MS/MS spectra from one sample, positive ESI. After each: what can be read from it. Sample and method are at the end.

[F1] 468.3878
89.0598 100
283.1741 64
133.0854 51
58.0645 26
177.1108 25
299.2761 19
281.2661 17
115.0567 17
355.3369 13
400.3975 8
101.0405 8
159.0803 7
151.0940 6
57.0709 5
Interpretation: Tentative composition C24H54NO7+. The call may need more than this one scan. tR 1035 s.
Peak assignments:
  283.1741: C12H27O7+
  159.0803: C11H11O+

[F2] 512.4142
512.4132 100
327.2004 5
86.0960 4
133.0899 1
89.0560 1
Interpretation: Tentative composition C26H58NO8+. Class: Organooxygen compounds. tR 1035 s.
Peak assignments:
  512.4132: C26H58NO8+ precursor
  327.2004: C14H31O8+

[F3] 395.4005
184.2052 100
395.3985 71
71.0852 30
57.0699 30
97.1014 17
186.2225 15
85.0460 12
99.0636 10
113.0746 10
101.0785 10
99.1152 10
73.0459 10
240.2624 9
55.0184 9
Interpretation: Formula candidates: C25H51N2O+ (41% of fragment height). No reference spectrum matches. tR 1038 s.

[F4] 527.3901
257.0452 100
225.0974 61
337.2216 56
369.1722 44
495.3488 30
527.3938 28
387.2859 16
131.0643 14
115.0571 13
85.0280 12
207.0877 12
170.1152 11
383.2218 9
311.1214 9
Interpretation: No confident formula. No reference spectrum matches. tR 1038 s.

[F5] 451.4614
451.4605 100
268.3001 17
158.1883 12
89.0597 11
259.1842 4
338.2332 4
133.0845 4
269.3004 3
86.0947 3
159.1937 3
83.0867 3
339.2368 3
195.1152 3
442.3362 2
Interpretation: No confident formula. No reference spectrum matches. tR 1039 s.

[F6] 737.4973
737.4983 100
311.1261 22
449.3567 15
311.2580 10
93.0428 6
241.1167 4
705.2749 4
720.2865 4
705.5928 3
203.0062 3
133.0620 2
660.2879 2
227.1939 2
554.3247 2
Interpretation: Tentative composition C36H74NaO13+. Another ion of the same compound would help confirm this. tR 1040 s.

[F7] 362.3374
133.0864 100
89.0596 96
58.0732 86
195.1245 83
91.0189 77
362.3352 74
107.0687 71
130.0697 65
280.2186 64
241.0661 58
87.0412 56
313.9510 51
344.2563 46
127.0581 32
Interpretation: No confident formula. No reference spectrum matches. tR 1040 s.

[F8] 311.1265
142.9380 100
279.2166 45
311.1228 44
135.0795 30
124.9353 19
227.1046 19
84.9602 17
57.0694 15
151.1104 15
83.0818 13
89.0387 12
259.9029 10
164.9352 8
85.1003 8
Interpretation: Tentative composition C19H19O4+. May be an in-source fragment. tR 1040 s.

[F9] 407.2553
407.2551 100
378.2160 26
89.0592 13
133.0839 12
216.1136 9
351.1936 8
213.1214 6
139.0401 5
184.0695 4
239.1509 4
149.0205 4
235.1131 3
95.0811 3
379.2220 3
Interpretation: Mass differences fit C4H8 to 351.1936. No confident formula. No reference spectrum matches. tR 1041 s.

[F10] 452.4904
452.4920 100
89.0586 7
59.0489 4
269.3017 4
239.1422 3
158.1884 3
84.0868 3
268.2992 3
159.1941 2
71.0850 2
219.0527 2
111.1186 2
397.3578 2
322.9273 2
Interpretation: No confident formula. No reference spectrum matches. tR 1041 s.

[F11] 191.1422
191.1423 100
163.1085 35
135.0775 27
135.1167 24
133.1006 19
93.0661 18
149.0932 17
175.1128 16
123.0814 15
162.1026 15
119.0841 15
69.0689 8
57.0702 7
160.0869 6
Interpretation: Tentative composition C13H19O+. The call may need more than this one scan. tR 1042 s.

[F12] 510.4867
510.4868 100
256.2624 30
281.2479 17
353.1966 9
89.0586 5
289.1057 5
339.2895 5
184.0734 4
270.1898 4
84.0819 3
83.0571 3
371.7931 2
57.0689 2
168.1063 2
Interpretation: A weak lead: Cer 32:1;O2, C32H63NO3, [M+H]+. tR 1043 s.
Peak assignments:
  510.4868: C32H64NO3+ precursor
  339.2895: C21H39O3+
  281.2479: C18H33O2+
  256.2624: C16H34NO+
  57.0689: C4H9+

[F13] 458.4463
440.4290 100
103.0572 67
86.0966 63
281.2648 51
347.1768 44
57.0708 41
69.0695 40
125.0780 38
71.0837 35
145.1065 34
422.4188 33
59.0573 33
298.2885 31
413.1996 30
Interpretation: No confident formula. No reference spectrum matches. tR 1046 s.

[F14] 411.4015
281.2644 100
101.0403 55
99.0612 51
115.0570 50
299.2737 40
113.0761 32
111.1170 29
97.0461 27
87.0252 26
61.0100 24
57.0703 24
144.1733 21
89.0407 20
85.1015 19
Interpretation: No confident formula. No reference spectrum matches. tR 1046 s.

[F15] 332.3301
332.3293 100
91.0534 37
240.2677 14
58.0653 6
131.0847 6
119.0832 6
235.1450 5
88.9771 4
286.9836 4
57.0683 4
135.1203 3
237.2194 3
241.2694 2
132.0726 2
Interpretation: Tentatively Benzyl-dimethyl-tetradecylammonium, CCCCCCCCCCCCCC[N+](C)(C)Cc1ccccc1 or a related isomer (C23H42N, [M]+). The call may need more than this one scan. tR 1046 s.
Peak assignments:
  332.3293: C23H42N+ precursor
  240.2677: C16H34N+
  131.0847: C10H11+
  91.0534: C7H7+
  58.0653: C3H8N+
Structure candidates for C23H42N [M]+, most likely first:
  Benzyl-dimethyl-tetradecylammonium, CCCCCCCCCCCCCC[N+](C)(C)Cc1ccccc1, p=53%
  not listed, p=47%

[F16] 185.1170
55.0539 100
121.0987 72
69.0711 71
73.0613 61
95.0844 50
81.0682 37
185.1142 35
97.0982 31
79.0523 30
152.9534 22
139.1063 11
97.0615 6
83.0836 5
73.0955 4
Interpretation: No confident formula. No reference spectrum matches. tR 1046 s.

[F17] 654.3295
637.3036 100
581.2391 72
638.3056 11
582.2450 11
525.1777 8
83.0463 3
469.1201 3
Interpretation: [M+NH4]+ of C33H50O8P2; best candidate, uncertain: CC(C)(C)c1ccc(OP2(=O)OCC3(CO2)COP(=O)(Oc2ccc(C(C)(C)C)cc2C(C)(C)C)OC3)c(C(C)(C)C)c1. A better scan would help confirm this. tR 1048 s.
Peak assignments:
  637.3036: C33H51O8P2+
  581.2391: C29H43O8P2+
  525.1777: C25H35O8P2+
Structure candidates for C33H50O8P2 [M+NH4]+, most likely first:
  CC(C)(C)c1ccc(OP2(=O)OCC3(CO2)COP(=O)(Oc2ccc(C(C)(C)C)cc2C(C)(C)C)OC3)c(C(C)(C)C)c1, p=58%
  not listed, p=42%

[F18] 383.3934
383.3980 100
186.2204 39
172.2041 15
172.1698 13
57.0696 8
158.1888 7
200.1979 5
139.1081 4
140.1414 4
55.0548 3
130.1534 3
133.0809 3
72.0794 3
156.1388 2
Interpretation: No confident formula. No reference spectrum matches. tR 1049 s.

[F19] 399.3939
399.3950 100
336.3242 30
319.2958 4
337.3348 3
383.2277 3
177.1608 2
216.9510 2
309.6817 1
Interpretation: Formula candidates: C24H51N2O2+ (33% of fragment height). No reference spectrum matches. tR 1050 s.

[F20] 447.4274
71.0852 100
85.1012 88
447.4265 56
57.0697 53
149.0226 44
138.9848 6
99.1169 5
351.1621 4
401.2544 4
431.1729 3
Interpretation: No confident formula. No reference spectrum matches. tR 1050 s.

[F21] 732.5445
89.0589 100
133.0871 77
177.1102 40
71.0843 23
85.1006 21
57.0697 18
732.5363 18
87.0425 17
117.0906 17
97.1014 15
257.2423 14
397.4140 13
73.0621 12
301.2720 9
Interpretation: Tentative composition C36H78NO13+. Class: Organooxygen compounds. tR 1051 s.
Peak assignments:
  732.5363: C36H78NO13+ precursor
  301.2720: C18H37O3+
  117.0906: C6H13O2+
  97.1014: C7H13+
  89.0589: C4H9O2+
  85.1006: C6H13+
  71.0843: C5H11+
  57.0697: C4H9+

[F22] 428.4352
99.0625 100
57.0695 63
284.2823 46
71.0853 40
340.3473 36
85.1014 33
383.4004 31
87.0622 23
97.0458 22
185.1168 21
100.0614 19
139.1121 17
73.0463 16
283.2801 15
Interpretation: No confident formula. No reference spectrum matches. tR 1051 s.

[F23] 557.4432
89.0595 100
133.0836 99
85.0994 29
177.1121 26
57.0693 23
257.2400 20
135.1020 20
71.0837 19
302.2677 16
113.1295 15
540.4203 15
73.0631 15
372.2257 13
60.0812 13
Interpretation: No confident formula. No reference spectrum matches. tR 1052 s.

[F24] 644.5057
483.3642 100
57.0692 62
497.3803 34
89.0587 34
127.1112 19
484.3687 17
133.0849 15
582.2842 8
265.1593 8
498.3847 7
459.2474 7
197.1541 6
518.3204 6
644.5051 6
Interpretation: C36H70NO8+; most likely C36H66O8 as [M+NH4]+. No structure assigned. A better scan would help confirm this. tR 1055 s.
Peak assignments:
  644.5051: C36H70NO8+ precursor
  497.3803: C29H53O6+
  483.3642: C28H51O6+
  127.1112: C8H15O+
  57.0692: C4H9+
Structure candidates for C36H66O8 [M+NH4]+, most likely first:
  2,3,4-tris(2-ethylhexanoyloxy)butyl 2-ethylhexanoate, CCCCC(CC)C(=O)OCC(OC(=O)C(CC)CCCC)C(COC(=O)C(CC)CCCC)OC(=O)C(CC)CCCC, p=14%
  CCCCC(CC)C(=O)OCC(COC(=O)C(CC)CCC)(COC(=O)C(CC)CCCC)COC(=O)C(CC)CCCC (in silico), p=11%
  not listed, p=75%

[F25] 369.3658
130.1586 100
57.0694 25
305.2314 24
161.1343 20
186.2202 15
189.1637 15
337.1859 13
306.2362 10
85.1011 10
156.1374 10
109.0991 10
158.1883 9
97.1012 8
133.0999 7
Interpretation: No confident formula. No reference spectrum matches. tR 1056 s.

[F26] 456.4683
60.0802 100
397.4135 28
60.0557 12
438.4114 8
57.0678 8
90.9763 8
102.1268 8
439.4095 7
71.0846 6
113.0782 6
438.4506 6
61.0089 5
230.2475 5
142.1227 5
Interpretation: No confident formula. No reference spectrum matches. tR 1057 s.

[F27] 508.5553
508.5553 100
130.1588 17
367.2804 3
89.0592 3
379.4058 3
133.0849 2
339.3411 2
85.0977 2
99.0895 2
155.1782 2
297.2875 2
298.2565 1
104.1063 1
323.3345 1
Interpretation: No confident formula. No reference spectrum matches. tR 1059 s.

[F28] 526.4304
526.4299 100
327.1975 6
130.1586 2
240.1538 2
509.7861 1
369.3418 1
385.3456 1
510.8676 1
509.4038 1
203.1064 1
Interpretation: The ion is C27H60NO8+. A better scan would help confirm this. tR 1059 s.

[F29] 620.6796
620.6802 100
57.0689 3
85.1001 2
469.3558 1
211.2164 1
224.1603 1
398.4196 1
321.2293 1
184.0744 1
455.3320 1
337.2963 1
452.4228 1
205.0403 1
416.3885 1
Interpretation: No confident formula. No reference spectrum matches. tR 1059 s.

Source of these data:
Species: Mus musculus
MS platform: 6545 Q-TOF LC/MS
Preparation in this study: BALF extracted with chloroform-methanol-water (1:3:1); LC-MS/MS on Agilent 6545 Q-TOF, Poroshell 120 SB-C18 column (2.1x100 mm, 2.7 um), positive mode.
Sample: latitude and longitude as deposited: 40.00 N, 83.02 W; extract: chloroform-methanol-water (1:3:1); treatment: sham (no EV treatment); material: bronchoalveolar lavage fluid; health: ARDS model
Study: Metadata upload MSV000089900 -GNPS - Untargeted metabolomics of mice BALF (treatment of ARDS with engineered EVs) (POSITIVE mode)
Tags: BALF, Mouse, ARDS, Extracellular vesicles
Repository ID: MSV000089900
